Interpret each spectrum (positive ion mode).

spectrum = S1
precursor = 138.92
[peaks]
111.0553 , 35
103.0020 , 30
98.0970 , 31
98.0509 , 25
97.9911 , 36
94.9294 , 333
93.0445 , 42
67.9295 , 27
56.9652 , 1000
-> Reads as inorganic or metal-containing ion. RT 940 s.

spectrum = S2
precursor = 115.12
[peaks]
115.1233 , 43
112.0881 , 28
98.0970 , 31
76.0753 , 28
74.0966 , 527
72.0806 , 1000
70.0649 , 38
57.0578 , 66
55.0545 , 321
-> Unknown. RT 935 s.

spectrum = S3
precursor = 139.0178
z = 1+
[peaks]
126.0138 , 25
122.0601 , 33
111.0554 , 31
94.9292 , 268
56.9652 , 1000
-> Reads as inorganic or metal-containing ion. RT 943 s.

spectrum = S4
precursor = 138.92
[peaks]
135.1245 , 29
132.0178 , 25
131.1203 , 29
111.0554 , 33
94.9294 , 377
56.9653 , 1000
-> Reads as inorganic or metal-containing ion. RT 909 s.

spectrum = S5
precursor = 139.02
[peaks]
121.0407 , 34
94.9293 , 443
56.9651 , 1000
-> Reads as inorganic or metal-containing ion. A better scan would help confirm this. RT 928 s.

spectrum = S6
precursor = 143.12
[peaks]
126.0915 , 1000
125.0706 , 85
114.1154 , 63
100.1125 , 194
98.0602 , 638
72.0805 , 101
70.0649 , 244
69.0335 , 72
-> Fragments with one fitting formula: 126.0915 C7H12NO+, 100.1125 C6H14N+, 98.0602 C5H8NO+. RT 926 s.

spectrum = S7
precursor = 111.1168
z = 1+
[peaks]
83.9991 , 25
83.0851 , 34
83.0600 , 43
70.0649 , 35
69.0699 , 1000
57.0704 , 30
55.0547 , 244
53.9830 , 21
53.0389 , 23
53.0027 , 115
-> Fragments with one fitting formula: 69.0699 C5H9+. RT 932 s.

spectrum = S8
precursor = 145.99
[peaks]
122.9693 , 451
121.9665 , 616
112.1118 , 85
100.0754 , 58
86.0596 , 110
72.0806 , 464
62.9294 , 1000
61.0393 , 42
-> Reads as inorganic or metal-containing ion. RT 933 s.

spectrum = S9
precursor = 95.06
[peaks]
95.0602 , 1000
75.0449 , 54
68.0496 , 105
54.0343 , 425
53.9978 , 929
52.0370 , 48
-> Fragments with one fitting formula: 68.0496 C4H6N+, 54.0343 C3H4N+. RT 937 s.

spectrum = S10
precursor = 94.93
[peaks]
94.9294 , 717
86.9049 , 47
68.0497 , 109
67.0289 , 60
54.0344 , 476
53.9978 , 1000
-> Unknown. RT 910 s.

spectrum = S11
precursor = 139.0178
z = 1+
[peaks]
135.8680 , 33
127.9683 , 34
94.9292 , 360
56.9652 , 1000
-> Reads as inorganic or metal-containing ion. RT 912 s.

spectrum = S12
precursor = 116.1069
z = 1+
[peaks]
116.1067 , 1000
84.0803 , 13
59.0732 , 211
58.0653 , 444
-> Fragments with one fitting formula: 58.0653 C3H8N+. RT 923 s.

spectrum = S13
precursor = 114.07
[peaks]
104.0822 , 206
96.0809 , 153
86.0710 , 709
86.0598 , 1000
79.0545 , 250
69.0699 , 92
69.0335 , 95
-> No confident match or formula. RT 919 s.

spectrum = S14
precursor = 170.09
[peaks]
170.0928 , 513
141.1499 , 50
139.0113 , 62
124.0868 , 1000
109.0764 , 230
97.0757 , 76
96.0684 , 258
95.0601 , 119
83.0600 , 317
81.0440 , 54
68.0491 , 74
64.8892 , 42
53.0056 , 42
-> Unknown. RT 925 s.

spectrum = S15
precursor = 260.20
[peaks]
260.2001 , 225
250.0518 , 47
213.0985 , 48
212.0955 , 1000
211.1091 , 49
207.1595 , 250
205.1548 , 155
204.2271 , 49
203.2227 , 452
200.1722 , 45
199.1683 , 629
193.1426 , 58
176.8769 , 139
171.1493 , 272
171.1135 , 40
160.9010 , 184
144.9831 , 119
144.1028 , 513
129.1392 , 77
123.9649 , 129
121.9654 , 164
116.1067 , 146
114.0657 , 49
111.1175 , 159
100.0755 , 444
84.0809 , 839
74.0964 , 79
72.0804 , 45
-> Fragments with one fitting formula: 116.1067 C6H14NO+, 100.0755 C5H10NO+, 84.0809 C5H10N+, 74.0964 C4H12N+. Commonly read as 84.0809 (lysine or pipecolate immonium), though other structures fit. RT 911 s.

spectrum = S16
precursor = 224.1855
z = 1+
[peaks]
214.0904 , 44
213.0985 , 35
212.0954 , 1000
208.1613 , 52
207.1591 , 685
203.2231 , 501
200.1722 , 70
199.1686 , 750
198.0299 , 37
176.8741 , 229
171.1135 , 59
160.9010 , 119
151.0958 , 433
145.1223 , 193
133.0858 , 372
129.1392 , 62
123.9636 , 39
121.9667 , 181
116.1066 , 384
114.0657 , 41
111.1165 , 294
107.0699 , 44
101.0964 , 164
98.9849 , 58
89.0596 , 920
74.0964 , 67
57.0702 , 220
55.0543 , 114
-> Fragments with one fitting formula: 74.0964 C4H12N+. RT 926 s.

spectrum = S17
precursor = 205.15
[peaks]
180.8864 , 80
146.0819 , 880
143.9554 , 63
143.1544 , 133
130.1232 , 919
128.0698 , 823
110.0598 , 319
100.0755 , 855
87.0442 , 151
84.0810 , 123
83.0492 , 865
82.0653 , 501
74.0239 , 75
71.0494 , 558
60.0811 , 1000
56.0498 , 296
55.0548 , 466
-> Fragments with one fitting formula: 143.1544 C8H19N2+, 84.0810 C5H10N+, 60.0811 C3H10N+, 56.0498 C3H6N+. RT 908 s.

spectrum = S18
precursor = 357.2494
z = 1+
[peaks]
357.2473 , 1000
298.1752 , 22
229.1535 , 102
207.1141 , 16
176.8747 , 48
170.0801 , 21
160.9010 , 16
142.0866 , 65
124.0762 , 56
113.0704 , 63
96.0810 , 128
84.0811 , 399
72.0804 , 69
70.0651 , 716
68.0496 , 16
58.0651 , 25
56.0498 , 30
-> Fragments with one fitting formula: 142.0866 C7H12NO2+, 96.0810 C6H10N+, 84.0811 C5H10N+, 72.0804 C4H10N+, 70.0651 C4H8N+. Commonly read as 84.0811 (lysine or pipecolate immonium), 70.0651 (proline immonium), though other structures fit. RT 939 s.

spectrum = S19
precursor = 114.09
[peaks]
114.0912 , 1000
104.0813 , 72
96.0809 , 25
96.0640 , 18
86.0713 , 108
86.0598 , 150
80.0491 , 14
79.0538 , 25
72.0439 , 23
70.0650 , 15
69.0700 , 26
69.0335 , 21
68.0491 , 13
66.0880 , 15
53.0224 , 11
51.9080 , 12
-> Fragments with one fitting formula: 96.0809 C6H10N+, 86.0713 C3H8N3+, 86.0598 C4H8NO+, 72.0439 C3H6NO+, 70.0650 C4H8N+, 69.0700 C5H9+, 69.0335 C4H5O+, 68.0491 C4H6N+. RT 929 s.

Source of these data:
Sample origin: Homo sapiens
Mass spectrometer: Q Exactive
Study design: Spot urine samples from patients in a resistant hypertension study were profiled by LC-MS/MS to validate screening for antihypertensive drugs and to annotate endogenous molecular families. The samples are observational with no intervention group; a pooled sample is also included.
Sample metadata: clinical group: resistant hypertension patients; smoking: NonSmoker; extract: chloroform/methanol/water (1:3:1); method: pHILIC, Q Exactive, positive mode MS/MS; material: urine
Dataset: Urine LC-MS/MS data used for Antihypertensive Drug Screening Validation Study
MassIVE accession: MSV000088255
